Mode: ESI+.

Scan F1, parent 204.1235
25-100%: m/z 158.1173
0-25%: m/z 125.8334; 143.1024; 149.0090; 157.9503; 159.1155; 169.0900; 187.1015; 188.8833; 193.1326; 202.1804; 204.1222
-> Tentative composition C9H18NO4+. Observed at 2.7 min.

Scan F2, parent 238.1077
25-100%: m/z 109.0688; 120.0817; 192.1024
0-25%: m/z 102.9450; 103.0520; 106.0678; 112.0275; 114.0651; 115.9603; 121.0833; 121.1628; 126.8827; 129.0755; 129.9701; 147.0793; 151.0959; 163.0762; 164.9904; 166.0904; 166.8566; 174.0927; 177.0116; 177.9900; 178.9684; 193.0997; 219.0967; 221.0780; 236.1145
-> Ion formula C12H16NO4+; adduct and structure open. Much of the strong signal is not assigned to this ion. Observed at 2.9 min.

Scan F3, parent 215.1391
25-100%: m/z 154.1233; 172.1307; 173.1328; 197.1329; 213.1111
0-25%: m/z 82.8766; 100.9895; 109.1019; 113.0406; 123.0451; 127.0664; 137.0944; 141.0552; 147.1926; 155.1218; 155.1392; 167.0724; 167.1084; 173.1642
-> Likely formula C10H18N2O3 ([M+H]+, ion C10H19N2O3+). Much of the strong signal is not assigned to this ion. Observed at 2.6 min.

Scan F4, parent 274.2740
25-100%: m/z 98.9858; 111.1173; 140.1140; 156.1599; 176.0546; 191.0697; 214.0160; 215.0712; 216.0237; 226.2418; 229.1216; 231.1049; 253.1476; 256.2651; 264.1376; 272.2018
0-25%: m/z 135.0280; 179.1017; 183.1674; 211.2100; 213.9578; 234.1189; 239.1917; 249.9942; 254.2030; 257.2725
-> Tentative composition C16H36NO2+. Much of the strong signal is not assigned to this ion. Observed at 5.1 min.

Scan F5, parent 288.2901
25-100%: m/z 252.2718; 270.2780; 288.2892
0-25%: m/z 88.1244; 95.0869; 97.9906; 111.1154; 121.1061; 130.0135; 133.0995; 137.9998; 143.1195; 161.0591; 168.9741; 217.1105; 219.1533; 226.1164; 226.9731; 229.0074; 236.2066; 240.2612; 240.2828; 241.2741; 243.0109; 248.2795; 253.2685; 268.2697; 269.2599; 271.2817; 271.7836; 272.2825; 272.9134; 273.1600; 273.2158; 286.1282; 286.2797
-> Tentative composition C17H38NO2+. Much of the strong signal is not assigned to this ion. Observed at 5.4 min.

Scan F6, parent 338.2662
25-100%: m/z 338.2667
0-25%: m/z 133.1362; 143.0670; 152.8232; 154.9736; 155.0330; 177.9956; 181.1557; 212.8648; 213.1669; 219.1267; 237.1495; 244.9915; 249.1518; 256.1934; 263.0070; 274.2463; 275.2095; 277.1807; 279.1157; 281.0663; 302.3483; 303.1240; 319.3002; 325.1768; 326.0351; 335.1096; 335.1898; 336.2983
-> Tentative composition C18H37NNaO3+. Another ion of the same compound would help confirm this. Observed at 4.9 min.

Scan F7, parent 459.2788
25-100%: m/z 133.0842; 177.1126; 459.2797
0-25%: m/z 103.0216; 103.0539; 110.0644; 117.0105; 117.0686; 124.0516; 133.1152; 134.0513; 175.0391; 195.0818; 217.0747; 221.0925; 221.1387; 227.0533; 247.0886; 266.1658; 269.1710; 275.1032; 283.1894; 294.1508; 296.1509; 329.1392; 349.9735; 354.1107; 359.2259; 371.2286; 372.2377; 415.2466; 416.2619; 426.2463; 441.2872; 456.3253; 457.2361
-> Tentative composition C20H43O11+. This scan alone may not settle the call. Much of the strong signal is not assigned to this ion. Observed at 2.7 min.

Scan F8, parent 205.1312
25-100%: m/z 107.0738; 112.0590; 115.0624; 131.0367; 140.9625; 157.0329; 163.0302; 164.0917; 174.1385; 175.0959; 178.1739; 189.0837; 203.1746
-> Ion formula C10H18N2NaO+; adduct and structure open. Another ion of the same compound would help confirm this. Observed at 3.4 min.

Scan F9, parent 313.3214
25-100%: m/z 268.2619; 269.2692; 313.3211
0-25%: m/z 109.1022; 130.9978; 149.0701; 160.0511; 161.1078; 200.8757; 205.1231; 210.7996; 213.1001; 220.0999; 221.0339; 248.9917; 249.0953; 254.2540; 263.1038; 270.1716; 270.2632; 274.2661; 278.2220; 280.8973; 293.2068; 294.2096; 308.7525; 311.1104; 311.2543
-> Tentative composition C19H41N2O+. Observed at 5.3 min.
Annotated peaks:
  109.1022 C8H13+
  268.2619 C17H34NO+
  313.3211 C19H41N2O+ (precursor)

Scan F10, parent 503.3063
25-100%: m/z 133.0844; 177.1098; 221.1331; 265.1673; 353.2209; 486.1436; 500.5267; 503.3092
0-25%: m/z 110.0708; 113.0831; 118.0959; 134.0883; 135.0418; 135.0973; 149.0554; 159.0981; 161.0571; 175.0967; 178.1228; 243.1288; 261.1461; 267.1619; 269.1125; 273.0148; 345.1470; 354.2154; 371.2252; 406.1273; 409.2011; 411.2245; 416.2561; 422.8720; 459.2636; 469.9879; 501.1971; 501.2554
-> Tentative composition C22H47O12+. Much of the strong signal is not assigned to this ion. Observed at 2.8 min.

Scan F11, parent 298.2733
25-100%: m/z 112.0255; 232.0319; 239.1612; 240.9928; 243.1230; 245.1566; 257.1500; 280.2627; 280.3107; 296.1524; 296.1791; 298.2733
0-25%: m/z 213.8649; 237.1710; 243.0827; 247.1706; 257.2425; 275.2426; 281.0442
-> Tentative composition C18H36NO2+. Much of the strong signal is not assigned to this ion. Observed at 5.2 min.

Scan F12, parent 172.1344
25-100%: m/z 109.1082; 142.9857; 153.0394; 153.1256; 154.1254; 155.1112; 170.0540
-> Ion formula C9H18NO2+; adduct and structure open. Possibly formed in the source. Much of the strong signal is not assigned to this ion. Observed at 2.6 min.

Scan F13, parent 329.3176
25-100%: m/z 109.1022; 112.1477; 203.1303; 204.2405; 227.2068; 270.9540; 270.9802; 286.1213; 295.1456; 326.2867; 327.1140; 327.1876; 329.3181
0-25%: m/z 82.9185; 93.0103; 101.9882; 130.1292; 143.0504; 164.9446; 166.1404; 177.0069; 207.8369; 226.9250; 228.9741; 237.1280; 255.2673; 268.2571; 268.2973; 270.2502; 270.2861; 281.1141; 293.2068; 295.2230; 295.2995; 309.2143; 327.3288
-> Tentative composition C19H41N2O2+. Another ion of the same compound would help confirm this. Much of the strong signal is not assigned to this ion. Observed at 5.4 min.

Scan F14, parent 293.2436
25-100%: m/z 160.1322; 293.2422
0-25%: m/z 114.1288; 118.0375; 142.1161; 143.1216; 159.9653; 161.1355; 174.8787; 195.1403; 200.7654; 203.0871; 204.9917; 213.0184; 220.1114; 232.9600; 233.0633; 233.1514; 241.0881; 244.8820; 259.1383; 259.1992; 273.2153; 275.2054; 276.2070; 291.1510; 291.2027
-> [M+H]+ of C14H32N2O4; best candidate, uncertain: Edetol, CC(O)CN(CCN(CC(C)O)CC(C)O)CC(C)O. Observed at 4.6 min.

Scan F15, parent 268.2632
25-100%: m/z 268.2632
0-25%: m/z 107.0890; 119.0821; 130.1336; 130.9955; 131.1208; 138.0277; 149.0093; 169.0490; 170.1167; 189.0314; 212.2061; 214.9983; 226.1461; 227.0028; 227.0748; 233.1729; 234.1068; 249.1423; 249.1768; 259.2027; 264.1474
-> Tentative composition C17H34NO+. Another ion of the same compound would help confirm this. Observed at 5.3 min.

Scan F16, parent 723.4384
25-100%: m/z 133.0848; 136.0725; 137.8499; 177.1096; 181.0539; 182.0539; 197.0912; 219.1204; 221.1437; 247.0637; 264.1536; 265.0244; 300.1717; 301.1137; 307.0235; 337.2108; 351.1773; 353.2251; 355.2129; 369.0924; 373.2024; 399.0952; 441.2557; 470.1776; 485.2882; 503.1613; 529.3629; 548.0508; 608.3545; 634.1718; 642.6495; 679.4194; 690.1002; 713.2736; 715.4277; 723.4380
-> Tentative composition C32H67O17+. Much of the strong signal is not assigned to this ion. Observed at 3.2 min.

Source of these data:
Organism: Homo sapiens
Mass spectrometer: maXis
Run details: material: skin swab; clinical group: healthy; method: electrospray ionization (positive), C18 reverse phase, maXis Impact; extract: ethanol-water (1:1)
Study: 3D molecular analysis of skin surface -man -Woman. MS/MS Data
